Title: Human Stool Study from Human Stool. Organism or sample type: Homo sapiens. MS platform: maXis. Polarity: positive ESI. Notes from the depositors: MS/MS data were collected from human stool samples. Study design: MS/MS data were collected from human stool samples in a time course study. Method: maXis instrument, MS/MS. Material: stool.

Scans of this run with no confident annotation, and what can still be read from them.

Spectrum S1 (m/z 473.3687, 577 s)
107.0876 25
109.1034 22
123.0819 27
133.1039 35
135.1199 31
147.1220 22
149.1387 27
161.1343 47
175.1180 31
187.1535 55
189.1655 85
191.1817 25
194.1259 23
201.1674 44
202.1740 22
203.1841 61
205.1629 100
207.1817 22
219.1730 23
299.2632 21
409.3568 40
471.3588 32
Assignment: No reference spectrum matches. Formula: undetermined. Mass differences fit CH2O2 + H2O to 409.3568. By mass alone: 149.1387 C5H17N4O+.

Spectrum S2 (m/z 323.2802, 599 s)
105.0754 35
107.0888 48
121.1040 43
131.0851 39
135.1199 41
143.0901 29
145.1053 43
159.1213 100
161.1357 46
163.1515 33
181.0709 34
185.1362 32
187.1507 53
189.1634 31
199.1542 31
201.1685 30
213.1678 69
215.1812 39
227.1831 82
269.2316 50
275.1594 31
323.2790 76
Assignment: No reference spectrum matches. Formula: undetermined.

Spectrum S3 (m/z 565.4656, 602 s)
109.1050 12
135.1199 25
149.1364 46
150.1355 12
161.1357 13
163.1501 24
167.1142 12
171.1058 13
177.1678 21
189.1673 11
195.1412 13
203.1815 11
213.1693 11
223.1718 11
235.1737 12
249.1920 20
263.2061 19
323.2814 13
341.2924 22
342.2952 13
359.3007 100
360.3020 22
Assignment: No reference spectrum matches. Formula: undetermined.

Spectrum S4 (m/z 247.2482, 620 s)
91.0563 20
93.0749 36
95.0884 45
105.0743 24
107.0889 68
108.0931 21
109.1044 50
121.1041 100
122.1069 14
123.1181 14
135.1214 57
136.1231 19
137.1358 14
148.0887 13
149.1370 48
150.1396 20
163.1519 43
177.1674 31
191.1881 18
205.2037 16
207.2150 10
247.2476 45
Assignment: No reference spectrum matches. Formula: undetermined.

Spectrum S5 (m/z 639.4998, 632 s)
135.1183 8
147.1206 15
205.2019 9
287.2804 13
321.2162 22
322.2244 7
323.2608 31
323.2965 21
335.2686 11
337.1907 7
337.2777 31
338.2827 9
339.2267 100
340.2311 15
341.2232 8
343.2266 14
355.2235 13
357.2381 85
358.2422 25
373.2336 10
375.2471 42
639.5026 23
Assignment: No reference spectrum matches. Formula: undetermined. By mass alone: 135.1183 C10H15+.

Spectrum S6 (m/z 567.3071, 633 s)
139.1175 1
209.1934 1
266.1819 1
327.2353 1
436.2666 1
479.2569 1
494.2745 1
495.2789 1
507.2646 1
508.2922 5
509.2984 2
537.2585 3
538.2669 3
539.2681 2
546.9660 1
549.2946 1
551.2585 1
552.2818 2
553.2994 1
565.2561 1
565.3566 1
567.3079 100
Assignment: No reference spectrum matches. Candidate ion formulas, none certain: C32H43N2O7+ 0.11. Mass differences fit H2O to 549.2946.

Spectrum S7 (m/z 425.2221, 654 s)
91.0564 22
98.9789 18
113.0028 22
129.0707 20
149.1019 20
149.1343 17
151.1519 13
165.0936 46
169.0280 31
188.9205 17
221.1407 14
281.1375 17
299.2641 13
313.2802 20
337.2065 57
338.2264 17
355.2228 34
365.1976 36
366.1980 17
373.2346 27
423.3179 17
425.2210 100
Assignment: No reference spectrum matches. Formula: undetermined. By mass alone: 149.1343 C11H17+.

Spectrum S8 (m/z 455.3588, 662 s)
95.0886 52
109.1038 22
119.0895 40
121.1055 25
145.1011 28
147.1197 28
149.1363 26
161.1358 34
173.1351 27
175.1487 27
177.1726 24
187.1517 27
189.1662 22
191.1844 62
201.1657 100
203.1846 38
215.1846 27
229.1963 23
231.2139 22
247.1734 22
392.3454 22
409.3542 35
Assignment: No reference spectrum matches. Formula: undetermined. Mass differences fit CH2O2 to 409.3542.

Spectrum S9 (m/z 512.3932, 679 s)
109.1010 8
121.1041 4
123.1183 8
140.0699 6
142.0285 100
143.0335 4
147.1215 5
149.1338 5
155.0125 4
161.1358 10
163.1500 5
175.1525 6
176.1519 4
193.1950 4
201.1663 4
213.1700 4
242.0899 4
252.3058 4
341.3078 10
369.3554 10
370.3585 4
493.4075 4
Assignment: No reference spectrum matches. Formula: undetermined. By mass alone: 163.1500 C12H19+, 149.1338 C11H17+, 123.1183 C9H15+.

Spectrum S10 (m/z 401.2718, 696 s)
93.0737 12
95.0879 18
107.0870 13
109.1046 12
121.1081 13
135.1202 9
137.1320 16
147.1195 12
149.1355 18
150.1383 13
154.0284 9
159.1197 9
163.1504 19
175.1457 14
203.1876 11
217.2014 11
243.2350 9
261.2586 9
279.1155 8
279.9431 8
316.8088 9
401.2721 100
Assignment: Best ion formula, uncertain: C25H37O4+. A better scan would help confirm this. Much of the strong signal is not assigned to this ion.

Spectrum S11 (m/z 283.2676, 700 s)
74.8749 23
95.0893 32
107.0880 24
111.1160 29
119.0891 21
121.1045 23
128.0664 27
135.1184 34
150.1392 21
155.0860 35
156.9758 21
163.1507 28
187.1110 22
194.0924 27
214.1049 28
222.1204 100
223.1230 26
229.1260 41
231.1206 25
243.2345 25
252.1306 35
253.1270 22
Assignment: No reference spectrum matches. Formula: undetermined.

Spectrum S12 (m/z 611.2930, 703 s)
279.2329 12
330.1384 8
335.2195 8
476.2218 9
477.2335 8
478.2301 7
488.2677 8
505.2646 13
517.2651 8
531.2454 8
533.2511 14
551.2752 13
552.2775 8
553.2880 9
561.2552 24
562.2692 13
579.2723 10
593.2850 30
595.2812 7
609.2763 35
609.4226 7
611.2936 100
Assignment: Best ion formula, uncertain: C35H39N4O6+. A better scan would help confirm this.
Peak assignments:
m/z 488.2677 C33H34N3O+
m/z 533.2511 C33H33N4O3+ loss of C2H6O3
m/z 561.2552 C34H33N4O4+ loss of CH6O2
m/z 611.2936 C35H39N4O6+ (precursor)
Structure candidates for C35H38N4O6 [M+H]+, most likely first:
7% CCc1c2[nH]c(c1C)C=C1NC(=C3c4[nH]c(c(C)c4C(=O)C3C(=O)OC)C=c3[nH]c(c(C=O)c3CC)=C2)C(CCC(=O)O)C1C
4% C=Cc1c2[nH]c(c1C)C=C1NC(=C3c4[nH]c(c(C)c4C(=O)C3C(=O)OC)C=c3[nH]c(c(C)c3CC)=C2)C(CC(O)C(=O)O)C1C
4% C=Cc1c2[nH]c(c1C)C=C1C(C)C(CCC(=O)O)C(=C3c4[nH]c(c(C)c4C(=O)C3C(=O)OC)C=c3[nH]c(c(C)c3CC)=C2)[NH+]1[O-]
85% not listed

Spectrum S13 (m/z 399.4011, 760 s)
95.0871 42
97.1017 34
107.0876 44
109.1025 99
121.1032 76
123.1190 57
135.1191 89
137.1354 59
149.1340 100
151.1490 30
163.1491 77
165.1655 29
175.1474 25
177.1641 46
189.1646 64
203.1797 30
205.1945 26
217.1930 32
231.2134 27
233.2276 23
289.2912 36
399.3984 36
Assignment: Best ion formula, uncertain: C29H51+.
Peak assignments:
m/z 95.0871 C7H11+
m/z 97.1017 C7H13+
m/z 109.1025 C8H13+
m/z 149.1340 C11H17+
m/z 151.1490 C11H19+
m/z 163.1491 C12H19+
m/z 165.1655 C12H21+
m/z 175.1474 C13H19+
m/z 177.1641 C13H21+
m/z 189.1646 C14H21+
m/z 203.1797 C15H23+
m/z 205.1945 C15H25+
m/z 217.1930 C16H25+
m/z 231.2134 C17H27+
m/z 233.2276 C17H29+
m/z 289.2912 C21H37+
m/z 399.3984 C29H51+ (precursor)

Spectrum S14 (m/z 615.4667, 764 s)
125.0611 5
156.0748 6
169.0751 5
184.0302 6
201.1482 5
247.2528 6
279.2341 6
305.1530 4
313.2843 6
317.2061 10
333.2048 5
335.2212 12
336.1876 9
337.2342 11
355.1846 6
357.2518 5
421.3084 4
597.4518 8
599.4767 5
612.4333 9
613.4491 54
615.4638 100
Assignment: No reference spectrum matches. Formula: undetermined. Mass differences fit H2O to 597.4518.

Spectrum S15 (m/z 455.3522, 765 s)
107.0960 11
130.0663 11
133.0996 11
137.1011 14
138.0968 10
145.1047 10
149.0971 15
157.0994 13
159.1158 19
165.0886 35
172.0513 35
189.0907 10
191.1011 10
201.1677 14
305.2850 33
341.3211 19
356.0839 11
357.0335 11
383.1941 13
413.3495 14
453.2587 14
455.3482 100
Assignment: Best ion formula, uncertain: C30H47O3+.

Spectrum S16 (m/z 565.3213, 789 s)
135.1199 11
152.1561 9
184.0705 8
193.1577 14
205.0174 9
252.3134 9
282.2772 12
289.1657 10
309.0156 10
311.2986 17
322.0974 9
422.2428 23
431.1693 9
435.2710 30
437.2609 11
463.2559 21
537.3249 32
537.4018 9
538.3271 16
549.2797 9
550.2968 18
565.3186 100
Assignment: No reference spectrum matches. Formula: undetermined. Mass differences fit CO to 537.3249.

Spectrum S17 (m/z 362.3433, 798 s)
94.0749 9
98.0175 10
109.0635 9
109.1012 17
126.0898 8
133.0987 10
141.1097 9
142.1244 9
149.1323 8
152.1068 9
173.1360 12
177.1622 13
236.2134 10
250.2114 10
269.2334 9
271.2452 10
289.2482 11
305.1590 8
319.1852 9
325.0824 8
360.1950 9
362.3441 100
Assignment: Best ion formula, uncertain: C24H44NO+. A better scan would help confirm this.

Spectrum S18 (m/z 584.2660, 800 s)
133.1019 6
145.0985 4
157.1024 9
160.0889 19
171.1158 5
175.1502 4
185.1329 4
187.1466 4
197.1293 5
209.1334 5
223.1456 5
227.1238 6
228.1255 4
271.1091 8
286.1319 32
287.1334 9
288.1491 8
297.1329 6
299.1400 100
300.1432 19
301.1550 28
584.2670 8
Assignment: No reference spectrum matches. Candidate ion formulas, none certain: C26H43NNaO12+ 0.12.

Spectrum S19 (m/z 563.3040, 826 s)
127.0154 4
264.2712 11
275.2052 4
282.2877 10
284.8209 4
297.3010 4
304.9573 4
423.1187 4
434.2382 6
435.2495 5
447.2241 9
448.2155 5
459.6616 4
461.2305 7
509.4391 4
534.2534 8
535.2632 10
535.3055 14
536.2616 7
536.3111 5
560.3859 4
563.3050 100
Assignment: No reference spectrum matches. Formula: undetermined. Mass differences fit CO to 535.3055.

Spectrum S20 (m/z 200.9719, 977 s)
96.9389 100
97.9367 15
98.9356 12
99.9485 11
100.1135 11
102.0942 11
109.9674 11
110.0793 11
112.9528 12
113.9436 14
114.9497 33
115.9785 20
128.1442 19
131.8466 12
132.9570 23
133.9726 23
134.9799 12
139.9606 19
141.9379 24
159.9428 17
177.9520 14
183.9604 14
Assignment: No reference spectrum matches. Formula: undetermined.
